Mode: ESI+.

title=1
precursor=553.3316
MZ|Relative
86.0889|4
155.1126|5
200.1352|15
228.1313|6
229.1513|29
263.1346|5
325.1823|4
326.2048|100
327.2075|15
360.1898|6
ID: [M+H]+ of C26H44N6O7; a weak lead is CCC(C)C(NC(=O)C(N)CC(N)=O)C(=O)N1CCCC1C(=O)N1CCCC1C(=O)NC(CC(C)C)C(=O)O or something close to it. Confidence 0.53. Elutes at 156 s.
Structure candidates for C26H44N6O7 [M+H]+, most likely first: CCC(C)C(NC(=O)C(N)CC(N)=O)C(=O)N1CCCC1C(=O)N1CCCC1C(=O)NC(CC(C)C)C(=O)O: 30%; CCC(C)C(NC(=O)C1CCCN1C(=O)C1CCCN1C(=O)C(NC(=O)C(N)CC(N)=O)C(C)CC)C(=O)O (in silico): 10%; other: 60%
Peak assignments: 228.1313 = C5H18N5O5+; 263.1346 = C9H19N4O5+; 325.1823 = C10H25N6O6+; 360.1898 = C19H26N3O4+ loss of C7H19N3O3

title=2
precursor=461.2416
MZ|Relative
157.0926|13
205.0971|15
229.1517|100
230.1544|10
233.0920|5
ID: Composition C20H37N4O6S+; not identified further. Elutes at 149 s.

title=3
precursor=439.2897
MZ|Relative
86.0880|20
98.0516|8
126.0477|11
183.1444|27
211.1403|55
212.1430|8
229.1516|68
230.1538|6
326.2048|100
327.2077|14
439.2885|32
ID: Likely formula C22H38N4O5 ([M+H]+, ion C22H39N4O5+). A better scan would help confirm this. Confidence 0.91. Elutes at 153 s.
Peak assignments: 211.1403 = C6H19N4O4+; 326.2048 = C16H28N3O4+ loss of C6H11NO; 439.2885 = precursor

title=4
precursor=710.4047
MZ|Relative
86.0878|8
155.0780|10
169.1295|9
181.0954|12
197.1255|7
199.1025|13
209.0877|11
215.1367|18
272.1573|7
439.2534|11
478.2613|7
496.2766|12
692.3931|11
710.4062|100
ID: Likely formula C33H55N7O10 ([M+H]+, ion C33H56N7O10+). A better scan would help confirm this. Confidence 0.76. Elutes at 156 s.
Structure candidates for C33H55N7O10 [M+H]+, most likely first: CC(C)CC(NC(=O)C(NC(=O)C1CCCN1C(=O)C(N)CCC(=O)O)C(C)C)C(=O)NCC(=O)N1CCCC1C(=O)NC(C(=O)O)C(C)C: 46%; other: 54%
Peak assignments: 197.1255 = C8H15N5O+•; 199.1025 = C4H15N4O5+; 209.0877 = C5H13N4O5+; 272.1573 = C7H22N5O6+; 496.2766 = C23H38N5O7+; 692.3931 = C33H54N7O9+ loss of H2O; 710.4062 = precursor

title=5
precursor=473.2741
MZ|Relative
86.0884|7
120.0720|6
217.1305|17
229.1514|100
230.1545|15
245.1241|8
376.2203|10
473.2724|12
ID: Ion formula probably C25H37N4O5+. A better scan would help confirm this. Much of the strong signal is not assigned to this ion. Elutes at 159 s.

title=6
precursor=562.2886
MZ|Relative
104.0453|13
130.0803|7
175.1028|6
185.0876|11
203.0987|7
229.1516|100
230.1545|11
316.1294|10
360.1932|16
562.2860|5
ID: Likely formula C24H43N5O8S ([M+H]+, ion C24H44N5O8S+). Confidence 0.89. Elutes at 151 s.
Peak assignments: 360.1932 = C16H30N3O4S+; 562.2860 = precursor

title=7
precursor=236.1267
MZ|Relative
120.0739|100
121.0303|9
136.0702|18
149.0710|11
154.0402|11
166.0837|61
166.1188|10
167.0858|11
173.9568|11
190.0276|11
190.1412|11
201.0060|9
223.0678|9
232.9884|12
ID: Ion formula probably C13H18NO3+. A better scan would help confirm this. Much of the strong signal is not assigned to this ion. Elutes at 170 s.

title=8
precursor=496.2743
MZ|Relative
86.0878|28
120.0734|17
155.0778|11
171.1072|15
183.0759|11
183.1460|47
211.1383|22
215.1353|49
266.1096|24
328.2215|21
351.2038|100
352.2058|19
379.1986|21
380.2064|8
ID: Likely formula C23H37N5O7 ([M+H]+, ion C23H38N5O7+). A better scan would help confirm this. Confidence 0.92. Elutes at 156 s.
Structure candidates for C23H37N5O7 [M+H]+, most likely first: CCC(C)C(NC(=O)C1CCCN1C(=O)CNC(=O)C1CCC(=O)N1)C(=O)NC(C(=O)O)C(C)C (in silico): 13%; CC(C)CC(NC(=O)C1CCCN1C(=O)CNC(=O)C1CCC(=O)N1)C(=O)NC(C(=O)O)C(C)C (in silico): 3%; other: 84%
Peak assignments: 183.0759 = C8H11N2O3+; 211.1383 = C6H19N4O4+; 266.1096 = C7H16N5O6+; 328.2215 = C16H30N3O4+ loss of C7H8N2O3

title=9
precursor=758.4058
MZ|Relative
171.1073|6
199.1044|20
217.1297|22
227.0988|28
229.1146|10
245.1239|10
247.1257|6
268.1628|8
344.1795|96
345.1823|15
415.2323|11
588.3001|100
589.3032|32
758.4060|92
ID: Likely formula C37H55N7O10 ([M+H]+, ion C37H56N7O10+). Confidence 0.87. Elutes at 159 s.
Structure candidates for C37H55N7O10 [M+H]+, most likely first: CC(NC(=O)C(N)C(C)C)C(=O)N1CCCC1C(=O)NC(Cc1ccccc1)C(=O)N1CCCC1C(=O)NC(CCC(=O)O)C(=O)NC(C(=O)O)C(C)C (in silico): 22%; other: 78%
Peak assignments: 199.1044 = C4H15N4O5+; 217.1297 = C8H17N4O3+; 227.0988 = C5H15N4O6+; 229.1146 = C5H17N4O6+; 245.1239 = C9H17N4O4+; 758.4060 = precursor

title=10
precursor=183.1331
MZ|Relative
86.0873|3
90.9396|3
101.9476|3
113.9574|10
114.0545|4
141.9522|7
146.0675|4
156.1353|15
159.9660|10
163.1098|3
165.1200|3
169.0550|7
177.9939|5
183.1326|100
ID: No confident match or formula. Elutes at 176 s.

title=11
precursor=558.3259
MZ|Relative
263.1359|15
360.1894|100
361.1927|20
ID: Likely CC(C)C(N)C(=O)NC(C(=O)N1CCCC1C(=O)N1CCCC1C(=O)NC(Cc1ccccc1)C(=O)O)C(C)C or a close isomer (C29H43N5O6, [M+H]+). Confidence 0.77. Elutes at 158 s.
Structure candidates for C29H43N5O6 [M+H]+, most likely first: CC(C)C(N)C(=O)NC(C(=O)N1CCCC1C(=O)N1CCCC1C(=O)NC(Cc1ccccc1)C(=O)O)C(C)C: 77%; other: 23%

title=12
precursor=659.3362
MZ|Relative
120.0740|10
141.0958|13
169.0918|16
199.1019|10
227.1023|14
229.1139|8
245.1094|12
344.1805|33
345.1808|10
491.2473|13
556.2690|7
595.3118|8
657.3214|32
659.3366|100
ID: Likely formula C32H46N6O9 ([M+H]+, ion C32H47N6O9+). Confidence 0.83. Elutes at 157 s.
Structure candidates for C32H46N6O9 [M+H]+, most likely first: CC(N)C(=O)N1CCCC1C(=O)NC(Cc1ccccc1)C(=O)N1CCCC1C(=O)NC(CCC(=O)O)C(=O)NC(C(=O)O)C(C)C (in silico): 13%; other: 87%
Peak assignments: 199.1019 = C4H15N4O5+; 229.1139 = C5H17N4O6+; 245.1094 = C5H17N4O7+; 344.1805 = C15H26N3O6+; 659.3366 = precursor

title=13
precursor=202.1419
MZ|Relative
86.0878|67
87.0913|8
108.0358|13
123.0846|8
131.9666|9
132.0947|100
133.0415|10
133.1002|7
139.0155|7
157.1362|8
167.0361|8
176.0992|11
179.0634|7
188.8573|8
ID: Ion formula probably C10H20NO3+. A better scan would help confirm this. Elutes at 167 s.

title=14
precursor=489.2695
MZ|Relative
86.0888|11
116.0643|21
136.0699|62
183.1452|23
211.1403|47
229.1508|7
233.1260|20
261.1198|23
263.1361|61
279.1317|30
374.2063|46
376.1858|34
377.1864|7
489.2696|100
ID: Composition C25H37N4O6+; not identified further. Likely class: Polypeptides. Confidence 1.00. Elutes at 150 s.
Peak assignments: 211.1403 = C6H19N4O4+; 233.1260 = C13H17N2O2+; 279.1317 = C14H19N2O4+; 374.2063 = C20H28N3O4+ loss of C5H9NO2; 376.1858 = C19H26N3O5+ loss of C6H11NO; 489.2696 = precursor

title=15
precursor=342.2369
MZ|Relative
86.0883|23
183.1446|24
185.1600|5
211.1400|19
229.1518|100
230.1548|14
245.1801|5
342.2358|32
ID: Composition C17H32N3O4+; not identified further. A better scan would help confirm this. Much of the strong signal is not assigned to this ion. Elutes at 149 s.

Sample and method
Species named by the depositors: Homo sapiens
MS platform: maXis
Extract: SPE, 100% methanol elution
Material: culture supernatant
Method: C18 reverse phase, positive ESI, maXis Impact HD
Strain: Actinomyces sp. F0386
Setting: aerobic
Medium: tryptic soy broth
Dataset: HMP cultures full set
MassIVE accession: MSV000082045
